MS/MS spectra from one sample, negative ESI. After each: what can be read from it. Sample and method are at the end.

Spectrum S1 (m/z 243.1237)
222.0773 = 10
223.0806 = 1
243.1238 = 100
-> Composition C12H19O5-; not identified further. A better scan would help confirm this.

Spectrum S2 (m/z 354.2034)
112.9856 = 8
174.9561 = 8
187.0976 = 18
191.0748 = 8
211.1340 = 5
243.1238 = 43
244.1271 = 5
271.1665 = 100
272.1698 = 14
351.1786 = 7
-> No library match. Ranked ion formulas (unconfirmed): C17H28N3O5-, score 0.44.

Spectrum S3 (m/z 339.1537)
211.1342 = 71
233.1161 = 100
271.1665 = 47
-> Composition C14H24N2NaO6-; not identified further. Class: Carboxylic acids and derivatives. Another ion of the same compound would help confirm this.
Fragment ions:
- 271.1665 = C13H23N2O4- (CHNaO2 lost)
- 233.1161 = C12H18NaO3- (C2H6N2O3 lost)
- 211.1342 = C12H19O3- (C2H5N2NaO3 lost)

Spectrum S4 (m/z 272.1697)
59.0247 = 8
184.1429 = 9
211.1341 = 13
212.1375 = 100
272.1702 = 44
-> Composition C13H23N2O4-; not identified further. The selected precursor is its M+1 isotope peak.

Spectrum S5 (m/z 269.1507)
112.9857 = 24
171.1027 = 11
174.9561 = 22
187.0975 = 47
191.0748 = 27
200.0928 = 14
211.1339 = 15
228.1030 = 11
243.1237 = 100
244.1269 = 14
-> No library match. Formula: undetermined. By mass alone: 171.1027 C9H15O3-.

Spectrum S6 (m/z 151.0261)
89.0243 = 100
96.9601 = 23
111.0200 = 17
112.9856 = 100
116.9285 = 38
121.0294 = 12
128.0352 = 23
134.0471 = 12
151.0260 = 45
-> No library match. Formula: undetermined. By mass alone: 128.0352 C5H6NO3-, 89.0243 C3H5O3-. Often a marker: 89.0243 (lactate); isomers are possible.

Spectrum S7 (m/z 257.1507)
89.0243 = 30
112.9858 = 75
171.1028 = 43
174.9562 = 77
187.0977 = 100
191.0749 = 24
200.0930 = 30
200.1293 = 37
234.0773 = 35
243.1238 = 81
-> Tentative composition C12H21N2O4-. Some main peaks are unassigned, so the spectrum may be mixed.

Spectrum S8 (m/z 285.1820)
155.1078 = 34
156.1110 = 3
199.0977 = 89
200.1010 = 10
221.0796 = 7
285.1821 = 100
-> Tentative composition C14H25N2O4-.
Fragment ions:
- 285.1821 = C14H25N2O4- precursor
- 199.0977 = C10H15O4- (C4H10N2 lost)
- 155.1078 = C9H15O2- (C5H10N2O2 lost)

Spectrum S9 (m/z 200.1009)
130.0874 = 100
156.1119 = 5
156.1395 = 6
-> Composition C10H15O4-; not identified further. The selected precursor is its M+1 isotope peak.

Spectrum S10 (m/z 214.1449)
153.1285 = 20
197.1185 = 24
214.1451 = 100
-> Likely formula C11H21NO3 ([M-H]-, ion C11H20NO3-). Class: Fatty Acyls.
Fragment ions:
- 214.1451 = C11H20NO3- precursor
- 197.1185 = C11H17O3- (NH3 lost)
- 153.1285 = C10H17O- (CH3NO2 lost)
Structure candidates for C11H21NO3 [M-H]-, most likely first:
- 11-amino-11-oxoundecanoic acid, NC(=O)CCCCCCCCCC(=O)O (in silico): 15%
- other: 85%

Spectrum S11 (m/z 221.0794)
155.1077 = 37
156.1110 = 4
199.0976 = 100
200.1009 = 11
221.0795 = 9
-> Composition C10H14NaO4-; not identified further. Another ion of the same compound would help confirm this. Some main peaks are unassigned, so the spectrum may be mixed.

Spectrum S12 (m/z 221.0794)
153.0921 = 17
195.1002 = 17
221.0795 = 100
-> Likely formula C10H16O4 ([M+Na-2H]-, ion C10H14NaO4-). Another ion of the same compound would help confirm this.
Fragment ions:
- 221.0795 = C10H14NaO4- precursor
- 153.0921 = C9H13O2- (CHNaO2 lost)

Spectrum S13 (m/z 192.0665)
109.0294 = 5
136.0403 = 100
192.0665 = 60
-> Likely formula C10H11NO3 ([M-H]-, ion C10H10NO3-).
Fragment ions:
- 192.0665 = C10H10NO3- precursor
- 136.0403 = C7H6NO2- (C3H4O lost)
- 109.0294 = C6H5O2- (C4H5NO lost)

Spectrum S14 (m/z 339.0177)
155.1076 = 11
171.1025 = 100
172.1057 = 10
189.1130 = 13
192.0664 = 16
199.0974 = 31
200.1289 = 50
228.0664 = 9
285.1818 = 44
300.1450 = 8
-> Composition C14H11O8S-; not identified further. A better scan would help confirm this. Some main peaks are unassigned, so the spectrum may be mixed.

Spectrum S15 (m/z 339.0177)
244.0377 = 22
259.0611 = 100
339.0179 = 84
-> Likely formula C14H12O8S ([M-H]-, ion C14H11O8S-).
Fragment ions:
- 339.0179 = C14H11O8S- precursor
- 259.0611 = C14H11O5- (SO3 lost)
- 244.0377 = C13H8O5-•

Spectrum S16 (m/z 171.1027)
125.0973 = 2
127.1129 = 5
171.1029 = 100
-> Composition C9H15O3-; not identified further.
Fragment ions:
- 171.1029 = C9H15O3- precursor
- 127.1129 = C8H15O- (CO2 lost)
- 125.0973 = C8H13O- (CH2O2 lost)

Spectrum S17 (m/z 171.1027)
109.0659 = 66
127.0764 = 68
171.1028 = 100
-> Composition C9H15O3-; not identified further.
Fragment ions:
- 171.1028 = C9H15O3- precursor
- 127.0764 = C7H11O2- (C2H4O lost)
- 109.0659 = C7H9O- (C2H6O2 lost)

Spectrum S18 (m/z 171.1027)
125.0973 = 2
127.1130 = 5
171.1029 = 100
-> Composition C9H15O3-; not identified further.
Fragment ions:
- 171.1029 = C9H15O3- precursor
- 127.1130 = C8H15O- (CO2 lost)
- 125.0973 = C8H13O- (CH2O2 lost)

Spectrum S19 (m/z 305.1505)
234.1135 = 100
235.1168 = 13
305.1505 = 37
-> Likely formula C16H22N2O4 ([M-H]-, ion C16H21N2O4-).
Fragment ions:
- 305.1505 = C16H21N2O4- precursor
- 234.1135 = C13H16NO3- (C3H5NO lost)

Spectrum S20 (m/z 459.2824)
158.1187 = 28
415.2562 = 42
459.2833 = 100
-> Tentative composition C21H39N4O7-.
Fragment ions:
- 459.2833 = C21H39N4O7- precursor
- 415.2562 = C19H35N4O6- (C2H4O lost)
- 158.1187 = C8H16NO2-

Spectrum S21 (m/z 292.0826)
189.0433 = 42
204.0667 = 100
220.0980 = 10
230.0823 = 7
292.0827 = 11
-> Likely formula C14H15NO6 ([M-H]-, ion C14H14NO6-).
Fragment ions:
- 292.0827 = C14H14NO6- precursor
- 230.0823 = C13H12NO3- (CH2O3 lost)
- 220.0980 = C12H14NO3- (C2O3 lost)
- 204.0667 = C11H10NO3- (C3H4O3 lost)
- 189.0433 = C10H7NO3-•

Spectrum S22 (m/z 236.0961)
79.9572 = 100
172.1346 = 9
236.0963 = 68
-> Likely formula C9H19NO4S ([M-H]-, ion C9H18NO4S-).
Fragment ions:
- 236.0963 = C9H18NO4S- precursor
- 172.1346 = C9H18NO2- (O2S lost)
Structure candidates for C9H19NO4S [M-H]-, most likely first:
- (dibutylamino)-oxomethanesulfonic acid, CCCCN(CCCC)C(=O)S(=O)(=O)O: 11%
- other: 89%

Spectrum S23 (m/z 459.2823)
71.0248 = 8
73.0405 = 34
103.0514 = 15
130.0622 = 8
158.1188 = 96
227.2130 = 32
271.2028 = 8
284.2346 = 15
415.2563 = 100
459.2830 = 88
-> Likely formula C21H40N4O7 ([M-H]-, ion C21H39N4O7-).
Fragment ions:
- 459.2830 = C21H39N4O7- precursor
- 415.2563 = C19H35N4O6- (C2H4O lost)
- 284.2346 = C15H30N3O2- (C6H9NO5 lost)
- 271.2028 = C14H27N2O3- (C7H12N2O4 lost)
- 227.2130 = C13H27N2O-
- 158.1188 = C8H16NO2-
- 130.0622 = C4H8N3O2-
- 103.0514 = C3H7N2O2-
- 73.0405 = C2H5N2O-
- 71.0248 = C2H3N2O-

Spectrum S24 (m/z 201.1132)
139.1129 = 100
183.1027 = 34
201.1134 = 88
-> [M-H]- of C10H18O4, probably Sebacic acid, O=C(O)CCCCCCCCC(=O)O. Class: Fatty Acyls.
Fragment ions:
- 201.1134 = C10H17O4- precursor
- 183.1027 = C10H15O3- (H2O lost)
- 139.1129 = C9H15O- (CH2O3 lost)
Structure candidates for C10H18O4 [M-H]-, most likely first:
- Sebacic acid, O=C(O)CCCCCCCCC(=O)O: 81%
- other: 19%

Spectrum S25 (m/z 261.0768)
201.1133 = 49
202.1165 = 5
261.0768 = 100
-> Composition C14H13O5-; not identified further. A better scan would help confirm this.

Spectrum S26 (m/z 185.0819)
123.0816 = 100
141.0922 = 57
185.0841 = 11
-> Likely formula C9H14O4 ([M-H]-, ion C9H13O4-).
Fragment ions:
- 185.0841 = C9H13O4- precursor
- 141.0922 = C8H13O2- (CO2 lost)
- 123.0816 = C8H11O- (CH2O3 lost)

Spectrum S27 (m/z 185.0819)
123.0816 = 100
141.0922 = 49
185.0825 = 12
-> Likely formula C9H14O4 ([M-H]-, ion C9H13O4-).
Fragment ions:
- 185.0825 = C9H13O4- precursor
- 141.0922 = C8H13O2- (CO2 lost)
- 123.0816 = C8H11O- (CH2O3 lost)

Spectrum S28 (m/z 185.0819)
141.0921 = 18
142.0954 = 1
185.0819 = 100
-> Likely formula C9H14O4 ([M-H]-, ion C9H13O4-).
Fragment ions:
- 185.0819 = C9H13O4- precursor
- 141.0921 = C8H13O2- (CO2 lost)
Structure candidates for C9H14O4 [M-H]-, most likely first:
- 1,1-Cyclopentanediacetic acid, O=C(O)CC1(CC(=O)O)CCCC1: 16%
- 2-[3-(carboxymethyl)cyclopentyl]acetic acid, O=C(O)CC1CCC(CC(=O)O)C1: 3%
- other: 81%

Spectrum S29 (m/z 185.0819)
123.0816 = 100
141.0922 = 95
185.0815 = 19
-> Likely formula C9H14O4 ([M-H]-, ion C9H13O4-).
Fragment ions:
- 185.0815 = C9H13O4- precursor
- 141.0922 = C8H13O2- (CO2 lost)
- 123.0816 = C8H11O- (CH2O3 lost)

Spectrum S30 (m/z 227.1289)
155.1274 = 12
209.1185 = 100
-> Likely formula C12H20O4 ([M-H]-, ion C12H19O4-).
Fragment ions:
- 209.1185 = C12H17O3- (H2O lost)
